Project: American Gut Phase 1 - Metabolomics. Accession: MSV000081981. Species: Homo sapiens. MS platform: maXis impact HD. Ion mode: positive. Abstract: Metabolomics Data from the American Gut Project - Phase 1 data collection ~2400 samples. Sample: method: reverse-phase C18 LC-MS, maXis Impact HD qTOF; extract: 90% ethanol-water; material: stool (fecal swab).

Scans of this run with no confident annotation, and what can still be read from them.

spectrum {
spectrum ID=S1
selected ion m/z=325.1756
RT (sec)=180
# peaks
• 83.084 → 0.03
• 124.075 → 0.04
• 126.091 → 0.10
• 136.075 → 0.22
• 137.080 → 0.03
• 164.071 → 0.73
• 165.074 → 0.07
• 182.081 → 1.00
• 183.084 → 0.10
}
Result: Best ion formula, uncertain: C16H25N2O5+. This ion alone may not settle the call.
Peak formulas, by exact mass: 124.075 = C7H10NO+ | 126.091 = C7H12NO+ | 136.075 = C8H10NO+ | 164.071 = C9H10NO2+ | 182.081 = C9H12NO3+

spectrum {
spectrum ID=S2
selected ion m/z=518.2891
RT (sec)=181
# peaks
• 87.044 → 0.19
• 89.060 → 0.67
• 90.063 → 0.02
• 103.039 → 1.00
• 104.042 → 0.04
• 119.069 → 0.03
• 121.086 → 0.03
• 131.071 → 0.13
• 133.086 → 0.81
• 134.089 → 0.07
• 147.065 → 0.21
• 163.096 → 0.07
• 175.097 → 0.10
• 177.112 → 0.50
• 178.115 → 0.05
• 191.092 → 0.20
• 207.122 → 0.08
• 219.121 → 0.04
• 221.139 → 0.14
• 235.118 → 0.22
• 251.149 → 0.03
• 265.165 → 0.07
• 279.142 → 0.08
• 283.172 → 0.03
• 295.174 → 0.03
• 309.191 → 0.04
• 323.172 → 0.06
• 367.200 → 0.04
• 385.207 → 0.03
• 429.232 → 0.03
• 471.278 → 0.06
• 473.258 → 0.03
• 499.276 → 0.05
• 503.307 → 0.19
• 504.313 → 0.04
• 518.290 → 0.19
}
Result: Fragments with one fitting formula: 131.071 C6H11O3+, 103.039 C4H7O3+, 89.060 C4H9O2+, 87.044 C4H7O2+. No formula scored well. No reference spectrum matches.

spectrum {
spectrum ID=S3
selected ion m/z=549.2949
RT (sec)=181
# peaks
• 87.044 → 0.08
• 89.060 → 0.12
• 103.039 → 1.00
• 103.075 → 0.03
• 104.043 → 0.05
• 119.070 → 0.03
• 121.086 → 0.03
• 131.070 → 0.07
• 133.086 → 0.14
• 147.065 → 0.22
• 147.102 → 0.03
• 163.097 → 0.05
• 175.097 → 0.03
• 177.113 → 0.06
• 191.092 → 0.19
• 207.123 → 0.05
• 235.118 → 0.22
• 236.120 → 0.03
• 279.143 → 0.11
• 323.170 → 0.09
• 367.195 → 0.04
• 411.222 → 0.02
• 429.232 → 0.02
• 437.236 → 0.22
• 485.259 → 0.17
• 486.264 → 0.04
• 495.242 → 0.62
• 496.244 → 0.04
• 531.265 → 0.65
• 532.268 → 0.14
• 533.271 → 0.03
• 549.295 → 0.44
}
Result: Fragments with one fitting formula: 131.070 C6H11O3+, 103.039 C4H7O3+, 89.060 C4H9O2+, 87.044 C4H7O2+. No formula scored well. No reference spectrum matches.

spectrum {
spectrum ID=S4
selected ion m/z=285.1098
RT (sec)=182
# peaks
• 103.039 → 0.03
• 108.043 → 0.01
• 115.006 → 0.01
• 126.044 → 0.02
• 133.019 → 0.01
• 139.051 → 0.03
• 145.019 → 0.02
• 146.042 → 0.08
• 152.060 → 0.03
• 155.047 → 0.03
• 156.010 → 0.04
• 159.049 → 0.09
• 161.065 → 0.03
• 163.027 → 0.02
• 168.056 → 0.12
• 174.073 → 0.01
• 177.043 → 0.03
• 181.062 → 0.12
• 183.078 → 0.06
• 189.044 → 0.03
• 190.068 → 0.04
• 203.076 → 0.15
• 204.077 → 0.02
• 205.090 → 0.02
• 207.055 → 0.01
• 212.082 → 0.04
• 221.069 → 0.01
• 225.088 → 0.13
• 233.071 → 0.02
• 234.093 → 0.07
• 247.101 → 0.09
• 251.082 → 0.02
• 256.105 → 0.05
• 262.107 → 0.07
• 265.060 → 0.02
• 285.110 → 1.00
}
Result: Best ion formula, uncertain: C15H18NaO4+. This scan alone may not settle the call.

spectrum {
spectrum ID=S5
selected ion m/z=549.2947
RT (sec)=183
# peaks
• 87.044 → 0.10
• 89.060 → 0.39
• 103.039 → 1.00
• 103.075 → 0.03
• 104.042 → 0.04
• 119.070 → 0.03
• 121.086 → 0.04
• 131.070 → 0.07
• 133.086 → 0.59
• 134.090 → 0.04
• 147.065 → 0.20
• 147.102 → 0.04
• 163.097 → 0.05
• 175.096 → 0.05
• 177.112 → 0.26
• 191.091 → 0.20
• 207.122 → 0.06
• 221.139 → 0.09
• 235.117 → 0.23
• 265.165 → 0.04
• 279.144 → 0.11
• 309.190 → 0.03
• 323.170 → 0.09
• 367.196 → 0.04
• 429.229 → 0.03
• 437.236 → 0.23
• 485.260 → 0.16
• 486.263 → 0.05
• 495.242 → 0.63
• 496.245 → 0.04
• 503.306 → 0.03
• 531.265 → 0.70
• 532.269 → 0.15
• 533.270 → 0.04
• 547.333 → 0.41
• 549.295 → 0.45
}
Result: Fragments with one fitting formula: 103.039 C4H7O3+, 89.060 C4H9O2+, 87.044 C4H7O2+. No formula scored well. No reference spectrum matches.

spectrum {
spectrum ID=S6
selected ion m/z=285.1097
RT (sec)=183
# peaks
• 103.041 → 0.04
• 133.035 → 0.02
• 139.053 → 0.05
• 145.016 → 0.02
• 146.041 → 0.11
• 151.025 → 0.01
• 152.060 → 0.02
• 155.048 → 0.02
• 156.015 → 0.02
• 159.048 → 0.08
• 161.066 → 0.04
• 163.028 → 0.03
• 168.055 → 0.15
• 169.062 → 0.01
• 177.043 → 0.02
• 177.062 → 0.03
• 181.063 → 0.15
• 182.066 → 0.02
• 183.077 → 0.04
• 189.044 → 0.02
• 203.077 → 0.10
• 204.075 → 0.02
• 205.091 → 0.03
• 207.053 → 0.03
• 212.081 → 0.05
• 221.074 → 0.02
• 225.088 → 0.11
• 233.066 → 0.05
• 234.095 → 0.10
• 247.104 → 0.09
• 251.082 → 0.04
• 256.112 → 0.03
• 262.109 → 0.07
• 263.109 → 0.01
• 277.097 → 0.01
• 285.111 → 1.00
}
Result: Mass differences fit C2H4O2 to 225.088, C6H10O4 to 139.053. No formula scored well. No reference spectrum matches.

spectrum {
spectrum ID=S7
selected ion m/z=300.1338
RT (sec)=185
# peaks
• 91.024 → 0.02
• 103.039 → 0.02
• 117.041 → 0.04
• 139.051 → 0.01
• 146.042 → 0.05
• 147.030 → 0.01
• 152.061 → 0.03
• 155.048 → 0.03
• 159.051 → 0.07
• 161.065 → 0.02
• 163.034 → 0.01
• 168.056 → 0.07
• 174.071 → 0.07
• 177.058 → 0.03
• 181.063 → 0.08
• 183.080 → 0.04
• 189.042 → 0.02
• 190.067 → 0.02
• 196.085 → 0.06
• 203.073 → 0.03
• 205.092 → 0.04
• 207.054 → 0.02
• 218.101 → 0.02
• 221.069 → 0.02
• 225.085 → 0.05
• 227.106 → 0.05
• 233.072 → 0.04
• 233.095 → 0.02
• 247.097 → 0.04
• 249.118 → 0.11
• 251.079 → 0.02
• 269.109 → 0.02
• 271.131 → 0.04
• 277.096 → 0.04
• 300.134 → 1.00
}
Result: Best ion formula, uncertain: C11H19ClN7O+. This scan alone may not settle the call.

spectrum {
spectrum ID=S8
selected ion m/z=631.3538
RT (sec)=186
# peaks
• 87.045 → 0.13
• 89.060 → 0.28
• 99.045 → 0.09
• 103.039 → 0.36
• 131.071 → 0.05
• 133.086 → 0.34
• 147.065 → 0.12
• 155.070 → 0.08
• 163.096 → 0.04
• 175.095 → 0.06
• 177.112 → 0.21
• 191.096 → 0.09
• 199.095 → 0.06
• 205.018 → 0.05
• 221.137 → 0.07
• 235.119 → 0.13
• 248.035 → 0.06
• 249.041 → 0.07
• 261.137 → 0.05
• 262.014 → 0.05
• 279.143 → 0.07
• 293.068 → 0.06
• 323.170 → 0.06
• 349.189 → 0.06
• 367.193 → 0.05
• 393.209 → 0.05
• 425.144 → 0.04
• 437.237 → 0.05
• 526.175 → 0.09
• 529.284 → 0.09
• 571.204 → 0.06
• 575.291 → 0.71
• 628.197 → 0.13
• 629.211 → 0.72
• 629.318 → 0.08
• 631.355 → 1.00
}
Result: Best ion formula, uncertain: C28H55O15+. Likely class: Carboxylic acids and derivatives.
Structure candidates for C28H54O15 [M+H]+, most likely first: CC(C)(C)OC(=O)COCCOCCOCCOCCOCCOCCOCCOCCOCCOCCOCC(=O)O 21% | not listed 79%
Peak formulas, by exact mass: 87.045 = C4H7O2+ | 89.060 = C4H9O2+ | 103.039 = C4H7O3+ | 147.065 = C6H11O4+ | 155.070 = C8H11O3+ | 163.096 = C7H15O4+ | 175.095 = C8H15O4+ | 177.112 = C8H17O4+ | 199.095 = C10H15O4+ | 205.018 = C3H9O10+ | 221.137 = C10H21O5+ | 279.143 = C12H23O7+ | 323.170 = C14H27O8+ | 393.209 = C18H33O9+ | 437.237 = C20H37O10+ | 529.284 = C23H45O13+ | 575.291 = C24H47O15+ | 631.355 = C28H55O15+ precursor

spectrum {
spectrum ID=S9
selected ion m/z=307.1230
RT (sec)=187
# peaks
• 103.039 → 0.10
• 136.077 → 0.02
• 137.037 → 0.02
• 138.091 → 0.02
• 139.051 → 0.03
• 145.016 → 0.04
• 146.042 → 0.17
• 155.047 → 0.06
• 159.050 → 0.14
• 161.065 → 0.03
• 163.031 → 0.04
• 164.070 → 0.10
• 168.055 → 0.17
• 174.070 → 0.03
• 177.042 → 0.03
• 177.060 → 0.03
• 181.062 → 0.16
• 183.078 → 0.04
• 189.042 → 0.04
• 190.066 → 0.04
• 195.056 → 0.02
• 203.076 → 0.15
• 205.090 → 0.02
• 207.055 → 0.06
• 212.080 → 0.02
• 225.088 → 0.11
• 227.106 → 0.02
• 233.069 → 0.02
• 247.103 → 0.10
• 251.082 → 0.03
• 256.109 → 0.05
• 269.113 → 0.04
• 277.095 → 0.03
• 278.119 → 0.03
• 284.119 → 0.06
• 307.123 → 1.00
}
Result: Mass differences fit C6H10O4 to 161.065. Fragments with one fitting formula: 103.039 C4H7O3+. No formula scored well. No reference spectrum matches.

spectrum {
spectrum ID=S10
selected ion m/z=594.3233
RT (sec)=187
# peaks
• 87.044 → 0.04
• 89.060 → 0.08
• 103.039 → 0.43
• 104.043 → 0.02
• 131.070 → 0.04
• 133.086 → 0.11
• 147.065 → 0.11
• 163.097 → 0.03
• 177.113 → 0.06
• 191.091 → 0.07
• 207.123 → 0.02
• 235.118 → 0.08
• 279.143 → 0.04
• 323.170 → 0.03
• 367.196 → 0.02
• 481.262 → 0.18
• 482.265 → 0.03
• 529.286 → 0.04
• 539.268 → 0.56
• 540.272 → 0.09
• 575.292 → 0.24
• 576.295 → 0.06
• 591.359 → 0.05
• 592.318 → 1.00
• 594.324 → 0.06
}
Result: Fragments with one fitting formula: 103.039 C4H7O3+, 89.060 C4H9O2+. No formula scored well. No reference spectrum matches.

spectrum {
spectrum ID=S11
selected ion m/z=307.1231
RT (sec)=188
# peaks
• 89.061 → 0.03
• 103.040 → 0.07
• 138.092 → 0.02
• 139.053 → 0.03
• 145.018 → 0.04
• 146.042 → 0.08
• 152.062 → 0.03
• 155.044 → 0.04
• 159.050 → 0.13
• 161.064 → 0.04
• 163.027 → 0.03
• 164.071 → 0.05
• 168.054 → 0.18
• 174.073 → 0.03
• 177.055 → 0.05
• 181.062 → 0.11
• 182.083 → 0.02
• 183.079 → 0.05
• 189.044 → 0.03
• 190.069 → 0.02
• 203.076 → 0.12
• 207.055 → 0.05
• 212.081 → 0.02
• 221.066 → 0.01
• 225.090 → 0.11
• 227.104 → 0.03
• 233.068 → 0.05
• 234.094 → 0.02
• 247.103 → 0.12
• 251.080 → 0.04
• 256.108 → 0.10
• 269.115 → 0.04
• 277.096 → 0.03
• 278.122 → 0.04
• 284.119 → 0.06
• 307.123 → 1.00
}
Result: Mass differences fit C2H4O2 to 247.103, C6H10O4 to 161.064. Fragments with one fitting formula: 155.044 C6H7N2O3+, 138.092 C8H12NO+, 103.040 C4H7O3+. No formula scored well. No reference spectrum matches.

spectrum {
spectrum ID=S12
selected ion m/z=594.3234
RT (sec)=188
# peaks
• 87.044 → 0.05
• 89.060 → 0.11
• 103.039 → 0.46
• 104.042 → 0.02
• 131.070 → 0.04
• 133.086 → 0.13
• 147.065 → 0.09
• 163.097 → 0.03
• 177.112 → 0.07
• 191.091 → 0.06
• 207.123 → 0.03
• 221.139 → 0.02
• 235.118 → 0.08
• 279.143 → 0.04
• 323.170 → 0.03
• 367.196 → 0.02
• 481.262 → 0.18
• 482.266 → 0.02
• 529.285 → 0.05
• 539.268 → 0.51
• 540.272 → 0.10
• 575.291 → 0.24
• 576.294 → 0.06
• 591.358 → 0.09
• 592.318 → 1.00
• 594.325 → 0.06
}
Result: Fragments with one fitting formula: 103.039 C4H7O3+, 89.060 C4H9O2+. No formula scored well. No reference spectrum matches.

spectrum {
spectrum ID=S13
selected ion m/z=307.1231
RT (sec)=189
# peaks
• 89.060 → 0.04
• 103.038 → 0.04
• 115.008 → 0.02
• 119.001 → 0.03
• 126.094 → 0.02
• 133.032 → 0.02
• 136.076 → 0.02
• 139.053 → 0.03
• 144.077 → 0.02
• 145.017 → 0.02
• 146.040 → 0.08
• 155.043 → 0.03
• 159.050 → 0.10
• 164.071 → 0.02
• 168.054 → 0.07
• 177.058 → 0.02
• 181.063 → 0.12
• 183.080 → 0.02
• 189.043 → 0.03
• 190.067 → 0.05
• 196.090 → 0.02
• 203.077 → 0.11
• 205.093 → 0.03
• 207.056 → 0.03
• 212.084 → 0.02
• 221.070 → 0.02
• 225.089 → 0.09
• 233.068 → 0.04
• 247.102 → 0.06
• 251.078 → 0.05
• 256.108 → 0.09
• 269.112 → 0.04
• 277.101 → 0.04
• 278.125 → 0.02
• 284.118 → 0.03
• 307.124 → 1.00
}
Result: Mass differences fit C2H4O2 to 247.102. Fragments with one fitting formula: 136.076 C8H10NO+, 89.060 C4H9O2+. No formula scored well. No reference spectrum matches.

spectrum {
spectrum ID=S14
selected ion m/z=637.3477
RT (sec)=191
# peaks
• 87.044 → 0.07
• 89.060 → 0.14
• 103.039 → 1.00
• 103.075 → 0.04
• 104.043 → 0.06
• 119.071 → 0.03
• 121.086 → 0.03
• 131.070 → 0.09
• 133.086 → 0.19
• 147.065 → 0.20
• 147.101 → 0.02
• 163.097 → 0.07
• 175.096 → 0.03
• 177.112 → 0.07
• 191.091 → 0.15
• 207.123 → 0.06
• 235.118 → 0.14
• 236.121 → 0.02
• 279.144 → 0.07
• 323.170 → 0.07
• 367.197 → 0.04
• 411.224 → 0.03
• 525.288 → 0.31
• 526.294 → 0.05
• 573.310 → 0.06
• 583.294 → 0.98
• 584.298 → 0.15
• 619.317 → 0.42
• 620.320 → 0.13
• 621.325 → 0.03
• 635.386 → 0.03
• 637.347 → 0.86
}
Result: Fragments with one fitting formula: 131.070 C6H11O3+, 103.039 C4H7O3+, 89.060 C4H9O2+, 87.044 C4H7O2+. No formula scored well. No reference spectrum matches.

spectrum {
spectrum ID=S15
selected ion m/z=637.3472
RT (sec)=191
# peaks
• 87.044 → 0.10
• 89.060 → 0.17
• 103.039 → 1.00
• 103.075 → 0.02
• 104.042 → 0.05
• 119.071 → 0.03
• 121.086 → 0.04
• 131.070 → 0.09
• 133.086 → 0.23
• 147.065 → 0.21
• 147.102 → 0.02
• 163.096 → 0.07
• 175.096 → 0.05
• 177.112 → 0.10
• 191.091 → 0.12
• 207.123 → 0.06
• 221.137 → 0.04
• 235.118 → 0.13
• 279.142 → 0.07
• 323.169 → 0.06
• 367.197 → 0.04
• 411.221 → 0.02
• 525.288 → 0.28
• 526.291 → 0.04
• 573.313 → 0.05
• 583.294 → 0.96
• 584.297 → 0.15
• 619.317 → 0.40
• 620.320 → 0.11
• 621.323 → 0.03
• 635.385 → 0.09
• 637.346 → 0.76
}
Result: Fragments with one fitting formula: 131.070 C6H11O3+, 103.039 C4H7O3+, 89.060 C4H9O2+, 87.044 C4H7O2+. Ranked ion formulas (unconfirmed): C36H49N2O8+ 0.11. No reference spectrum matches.

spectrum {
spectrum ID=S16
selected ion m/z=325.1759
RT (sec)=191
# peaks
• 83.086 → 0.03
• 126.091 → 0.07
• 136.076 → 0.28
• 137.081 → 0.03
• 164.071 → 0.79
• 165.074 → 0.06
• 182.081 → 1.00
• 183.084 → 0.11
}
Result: Best ion formula, uncertain: C16H25N2O5+. This ion alone may not settle the call.
Peak formulas, by exact mass: 126.091 = C7H12NO+ | 136.076 = C8H10NO+ | 164.071 = C9H10NO2+ | 182.081 = C9H12NO3+
